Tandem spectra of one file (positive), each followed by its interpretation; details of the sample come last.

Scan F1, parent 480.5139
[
242.284[8] C16H36N+
256.264[102] C16H34NO+
257.267[17]
312.326[5] C20H42NO+ (loss of C12H24)
480.514[1000] C32H66NO+ (precursor)
]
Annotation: Likely N-hexadecylhexadecanamide, CCCCCCCCCCCCCCCCNC(=O)CCCCCCCCCCCCCCC or a close isomer (C32H65NO, [M+H]+). Likely class: Fatty Acyls. Estimated probability 0.71. Elutes at 640 s.
Possible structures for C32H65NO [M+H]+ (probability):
  N-hexadecylhexadecanamide, CCCCCCCCCCCCCCCCNC(=O)CCCCCCCCCCCCCCC: 0.71
  N-dodecylicosanamide, CCCCCCCCCCCCCCCCCCCC(=O)NCCCCCCCCCCCC: 0.05
  none of these: 0.24

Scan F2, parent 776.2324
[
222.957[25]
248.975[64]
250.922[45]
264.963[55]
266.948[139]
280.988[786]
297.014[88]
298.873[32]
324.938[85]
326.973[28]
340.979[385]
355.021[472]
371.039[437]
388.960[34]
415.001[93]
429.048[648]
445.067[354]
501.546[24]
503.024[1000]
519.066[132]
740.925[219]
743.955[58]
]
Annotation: Reads as siloxane background ion. A better scan would help confirm this. Estimated probability 0.89. Elutes at 634 s.

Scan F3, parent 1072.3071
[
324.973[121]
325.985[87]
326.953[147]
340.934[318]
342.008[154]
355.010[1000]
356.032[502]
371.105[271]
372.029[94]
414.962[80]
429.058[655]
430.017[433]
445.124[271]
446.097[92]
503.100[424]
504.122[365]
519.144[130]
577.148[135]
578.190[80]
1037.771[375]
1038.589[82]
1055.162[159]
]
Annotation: Reads as siloxane background ion. A better scan would help confirm this. Estimated probability 0.93. Elutes at 639 s.

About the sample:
Species: Cyanobacteria
Mass spectrometer: LTQ Orbitrap Elite
Preparation in this study: LTQ Orbitrap Elite, high-resolution Orbitrap readout; targeted and DDA MS2 and MS3 with HCD and CID fragmentation.
Run type: standard
Method: MS2 CID and HCD
Material: toronamide
Study: Toronamide high-resolution MS2 and MS3
Repository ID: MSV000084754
